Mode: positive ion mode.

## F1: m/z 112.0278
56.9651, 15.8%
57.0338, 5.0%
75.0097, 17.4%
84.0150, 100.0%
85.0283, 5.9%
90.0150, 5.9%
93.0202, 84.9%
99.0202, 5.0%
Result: Unassigned. tR 1.3 min.

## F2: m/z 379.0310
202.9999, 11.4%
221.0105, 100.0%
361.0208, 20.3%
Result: Precursor loses H2O to 361.0208, C6H8O6 to 202.9999. Ranked ion formulas (unconfirmed): C16H12ClN2O7+ (score 0.62, explains 100%). Top candidate: [M+H]+ of C16H11ClN2O7. If C16H12ClN2O7+: main product ions: 361.0208 C16H10ClN2O6+, 221.0105 C10H6ClN2O2+. tR 1.3 min.

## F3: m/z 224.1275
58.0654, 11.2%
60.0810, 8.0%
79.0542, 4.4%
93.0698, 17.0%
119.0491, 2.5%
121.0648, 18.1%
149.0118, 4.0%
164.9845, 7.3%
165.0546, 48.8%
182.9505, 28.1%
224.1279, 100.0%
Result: The ion is C12H18NO3+. A better scan would help confirm this. tR 1.4 min.
Possible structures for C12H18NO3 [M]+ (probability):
  tyrosine betaine, C[N+](C)(C)C(Cc1ccc(O)cc1)C(=O)O, p=9%
  C[N+](C)(C)CC(OC(=O)O)c1ccccc1 (in silico), p=4%
  none of these, p=87%
Peak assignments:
  m/z 224.1279 precursor
  m/z 165.0546 C9H9O3+
  m/z 121.0648 C8H9O+
  m/z 119.0491 C8H7O+
  m/z 93.0698 C7H9+
  m/z 79.0542 C6H7+
  m/z 60.0810 C3H10N+
  m/z 58.0654 C3H8N+

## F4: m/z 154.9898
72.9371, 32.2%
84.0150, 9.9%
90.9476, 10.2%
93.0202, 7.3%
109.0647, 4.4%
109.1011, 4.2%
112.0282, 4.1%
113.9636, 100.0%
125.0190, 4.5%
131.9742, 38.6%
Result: Reads as inorganic or metal-containing ion. tR 1.4 min.

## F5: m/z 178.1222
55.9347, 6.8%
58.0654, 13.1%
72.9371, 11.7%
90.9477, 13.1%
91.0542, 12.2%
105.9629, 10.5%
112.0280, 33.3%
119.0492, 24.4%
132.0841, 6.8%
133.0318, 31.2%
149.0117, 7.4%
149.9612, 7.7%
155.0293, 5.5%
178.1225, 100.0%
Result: Tentative composition C11H16NO+. tR 1.4 min.

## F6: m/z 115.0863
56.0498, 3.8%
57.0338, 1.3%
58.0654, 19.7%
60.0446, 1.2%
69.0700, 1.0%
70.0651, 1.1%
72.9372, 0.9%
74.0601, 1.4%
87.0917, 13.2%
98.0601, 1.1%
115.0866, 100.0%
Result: Tentatively 1,3-Dimethyl-2-imidazolidinone, CN1CCN(C)C1=O (C5H10N2O, [M+H]+). tR 1.4 min.
Possible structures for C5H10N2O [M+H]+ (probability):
  1,3-Dimethyl-2-imidazolidinone, CN1CCN(C)C1=O, p=67%
  1-methylpiperazin-2-one, CN1CCNCC1=O, p=7%
  none of these, p=26%
Peak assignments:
  m/z 115.0866 precursor
  m/z 98.0601 C5H8NO+
  m/z 87.0917 C4H11N2+
  m/z 74.0601 C3H8NO+
  m/z 70.0651 C4H8N+
  m/z 60.0446 C2H6NO+
  m/z 58.0654 C3H8N+
  m/z 57.0338 C3H5O+
  m/z 56.0498 C3H6N+

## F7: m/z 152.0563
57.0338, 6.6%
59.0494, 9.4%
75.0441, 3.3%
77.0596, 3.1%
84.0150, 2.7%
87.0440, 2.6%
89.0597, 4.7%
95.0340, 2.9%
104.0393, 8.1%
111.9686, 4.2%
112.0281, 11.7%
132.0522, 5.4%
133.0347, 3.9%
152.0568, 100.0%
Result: Tentative composition C5H6N5O+. This spectrum alone may not be enough to confirm it. tR 1.4 min.

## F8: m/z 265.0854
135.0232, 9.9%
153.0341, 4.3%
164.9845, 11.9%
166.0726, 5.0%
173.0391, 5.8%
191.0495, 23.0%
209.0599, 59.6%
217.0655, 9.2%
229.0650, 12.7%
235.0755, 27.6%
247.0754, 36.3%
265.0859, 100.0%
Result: Reads as calcium adduct ion (CaC12H16N3Na+). A better scan would help confirm this. tR 1.4 min.

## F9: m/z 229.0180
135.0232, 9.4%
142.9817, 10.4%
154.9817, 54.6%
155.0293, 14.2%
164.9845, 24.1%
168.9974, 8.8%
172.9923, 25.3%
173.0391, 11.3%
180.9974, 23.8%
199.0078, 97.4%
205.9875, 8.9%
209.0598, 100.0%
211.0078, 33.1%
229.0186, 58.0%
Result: Precursor loses H2O to 211.0078, CH2O to 199.0078. tR 1.4 min.

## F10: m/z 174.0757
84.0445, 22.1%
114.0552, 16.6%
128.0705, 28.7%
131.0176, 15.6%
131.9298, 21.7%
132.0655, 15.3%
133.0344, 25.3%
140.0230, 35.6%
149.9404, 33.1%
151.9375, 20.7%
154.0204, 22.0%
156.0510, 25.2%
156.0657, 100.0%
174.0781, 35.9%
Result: Tentative composition C7H12NO4+. A better scan would help confirm this. tR 1.5 min.

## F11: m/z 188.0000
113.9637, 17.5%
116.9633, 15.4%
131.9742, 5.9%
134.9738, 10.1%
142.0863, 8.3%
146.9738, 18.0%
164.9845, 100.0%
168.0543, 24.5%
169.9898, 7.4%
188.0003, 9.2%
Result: Reads as inorganic or metal-containing ion. tR 1.5 min.

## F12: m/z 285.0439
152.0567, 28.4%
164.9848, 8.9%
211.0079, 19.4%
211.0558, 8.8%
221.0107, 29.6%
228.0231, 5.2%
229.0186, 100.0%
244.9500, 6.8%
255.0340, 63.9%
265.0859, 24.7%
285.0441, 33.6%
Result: Precursor loses CH2O to 255.0340. Ranked ion formulas (unconfirmed): C8H13O11+ (score 0.43, explains 50%). tR 1.5 min.

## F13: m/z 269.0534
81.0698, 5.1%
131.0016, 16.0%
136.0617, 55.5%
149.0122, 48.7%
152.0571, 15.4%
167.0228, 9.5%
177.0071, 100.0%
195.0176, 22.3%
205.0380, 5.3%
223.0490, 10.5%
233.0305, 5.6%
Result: Reads as metal adduct ion. A better scan would help confirm this. tR 1.6 min.

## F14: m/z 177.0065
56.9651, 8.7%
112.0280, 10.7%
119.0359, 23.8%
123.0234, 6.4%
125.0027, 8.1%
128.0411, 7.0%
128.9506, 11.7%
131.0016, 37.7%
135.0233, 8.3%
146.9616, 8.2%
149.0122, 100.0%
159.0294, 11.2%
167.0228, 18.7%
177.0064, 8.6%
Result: Reads as metal adduct ion. tR 1.6 min.

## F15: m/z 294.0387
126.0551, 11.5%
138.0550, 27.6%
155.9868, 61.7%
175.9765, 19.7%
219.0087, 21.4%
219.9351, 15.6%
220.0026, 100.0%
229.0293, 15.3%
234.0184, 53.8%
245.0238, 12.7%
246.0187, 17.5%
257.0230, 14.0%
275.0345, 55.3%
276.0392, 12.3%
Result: Reads as iron adduct ion (FeC9H18O7+). A better scan would help confirm this. tR 1.6 min.

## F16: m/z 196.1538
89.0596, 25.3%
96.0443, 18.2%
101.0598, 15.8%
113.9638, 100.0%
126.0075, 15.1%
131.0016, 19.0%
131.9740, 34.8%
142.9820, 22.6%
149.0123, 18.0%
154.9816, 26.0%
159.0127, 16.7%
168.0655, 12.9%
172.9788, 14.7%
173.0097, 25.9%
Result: Tentative composition C8H22NO4+. This spectrum alone may not be enough to confirm it. Much of the strong signal is not assigned to this ion. tR 1.6 min.

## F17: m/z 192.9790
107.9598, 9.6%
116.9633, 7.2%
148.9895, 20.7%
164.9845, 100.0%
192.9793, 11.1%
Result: Reads as inorganic or metal-containing ion. tR 1.6 min.

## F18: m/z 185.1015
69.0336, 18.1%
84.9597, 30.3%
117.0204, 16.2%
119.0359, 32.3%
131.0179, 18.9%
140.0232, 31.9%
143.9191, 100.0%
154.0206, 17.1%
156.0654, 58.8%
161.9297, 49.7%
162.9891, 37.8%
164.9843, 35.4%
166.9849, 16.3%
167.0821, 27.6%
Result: Tentative composition C6H17O6+. This ion alone may not settle the call. Much of the strong signal is not assigned to this ion. tR 1.6 min.

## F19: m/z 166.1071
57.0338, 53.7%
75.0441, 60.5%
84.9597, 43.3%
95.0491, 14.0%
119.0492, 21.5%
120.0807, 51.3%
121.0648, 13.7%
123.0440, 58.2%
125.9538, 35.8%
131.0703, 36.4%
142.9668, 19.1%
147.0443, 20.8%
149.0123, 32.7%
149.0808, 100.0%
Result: The ion is C6H16NO4+. tR 1.6 min.

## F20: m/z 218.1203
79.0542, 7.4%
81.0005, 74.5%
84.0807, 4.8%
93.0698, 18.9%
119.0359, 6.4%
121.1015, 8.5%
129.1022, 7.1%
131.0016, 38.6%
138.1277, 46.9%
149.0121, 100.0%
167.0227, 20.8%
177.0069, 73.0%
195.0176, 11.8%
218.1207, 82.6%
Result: Tentative composition C10H20NO2S+. Much of the strong signal is not assigned to this ion. tR 1.6 min.

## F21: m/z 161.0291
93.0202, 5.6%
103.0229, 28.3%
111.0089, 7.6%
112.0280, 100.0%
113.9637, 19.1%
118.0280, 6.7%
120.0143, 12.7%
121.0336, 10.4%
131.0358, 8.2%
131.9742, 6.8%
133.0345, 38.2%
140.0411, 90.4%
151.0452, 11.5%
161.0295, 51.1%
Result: Reads as magnesium adduct ion (MgC5H8NO2Na+). tR 1.6 min.

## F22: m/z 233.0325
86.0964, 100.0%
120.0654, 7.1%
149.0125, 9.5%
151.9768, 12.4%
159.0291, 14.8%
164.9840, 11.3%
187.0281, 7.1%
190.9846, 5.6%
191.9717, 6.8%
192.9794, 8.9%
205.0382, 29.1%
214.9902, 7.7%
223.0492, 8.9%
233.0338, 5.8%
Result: Reads as iron adduct ion (FeC5H13N4O3+). tR 1.6 min.

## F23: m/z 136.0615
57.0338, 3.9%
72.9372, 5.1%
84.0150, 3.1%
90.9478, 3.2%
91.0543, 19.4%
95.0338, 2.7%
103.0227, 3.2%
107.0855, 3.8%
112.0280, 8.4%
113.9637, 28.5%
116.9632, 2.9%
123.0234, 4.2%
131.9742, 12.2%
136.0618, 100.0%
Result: Tentative composition C5H6N5+. tR 1.7 min.

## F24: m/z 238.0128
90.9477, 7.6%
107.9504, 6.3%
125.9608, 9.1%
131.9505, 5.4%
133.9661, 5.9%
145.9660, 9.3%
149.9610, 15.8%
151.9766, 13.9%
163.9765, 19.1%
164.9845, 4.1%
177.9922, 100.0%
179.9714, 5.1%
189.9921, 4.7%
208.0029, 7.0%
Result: Reads as inorganic or metal-containing ion. tR 1.7 min.

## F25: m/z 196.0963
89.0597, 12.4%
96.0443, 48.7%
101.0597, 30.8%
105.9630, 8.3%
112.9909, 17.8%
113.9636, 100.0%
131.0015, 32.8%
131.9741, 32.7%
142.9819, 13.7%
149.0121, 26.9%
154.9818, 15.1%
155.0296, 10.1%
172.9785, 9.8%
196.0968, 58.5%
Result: The ion is C10H14NO3+. A better scan would help confirm this. Much of the strong signal is not assigned to this ion. tR 1.7 min.

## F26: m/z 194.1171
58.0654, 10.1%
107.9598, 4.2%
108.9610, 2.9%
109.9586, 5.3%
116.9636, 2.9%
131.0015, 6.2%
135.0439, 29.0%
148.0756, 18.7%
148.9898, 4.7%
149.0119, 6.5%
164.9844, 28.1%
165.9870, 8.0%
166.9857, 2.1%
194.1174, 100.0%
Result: Tentative composition C11H16NO2+. tR 1.7 min.

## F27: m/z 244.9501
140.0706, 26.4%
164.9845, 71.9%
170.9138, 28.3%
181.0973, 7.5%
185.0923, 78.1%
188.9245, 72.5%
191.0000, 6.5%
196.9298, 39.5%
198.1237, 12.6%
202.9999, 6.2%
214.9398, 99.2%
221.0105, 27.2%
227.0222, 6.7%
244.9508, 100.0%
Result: Reads as inorganic or metal-containing ion. tR 1.7 min.

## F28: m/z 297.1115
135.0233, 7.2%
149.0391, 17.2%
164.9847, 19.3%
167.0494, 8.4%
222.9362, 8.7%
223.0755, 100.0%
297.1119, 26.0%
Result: Ranked ion formulas (unconfirmed): C18H17O4+ (score 0.53, explains 61%). If C18H17O4+: peaks explained: 223.0755 C15H11O2+, 167.0494 C12H7O+. tR 1.7 min.

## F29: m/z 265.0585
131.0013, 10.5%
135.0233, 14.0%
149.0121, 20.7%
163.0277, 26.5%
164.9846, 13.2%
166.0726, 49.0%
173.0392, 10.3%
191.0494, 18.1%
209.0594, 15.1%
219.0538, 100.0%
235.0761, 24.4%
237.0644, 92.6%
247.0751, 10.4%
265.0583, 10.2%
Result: Reads as calcium adduct ion (CaC8H17O7+). tR 1.7 min.

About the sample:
Organism or sample type: Hylobates lar
Mass spectrometer: Q Exactive
Method: LC-MS/MS, Q Exactive, DDA
Material: feces
Extract: 50% methanol
Title: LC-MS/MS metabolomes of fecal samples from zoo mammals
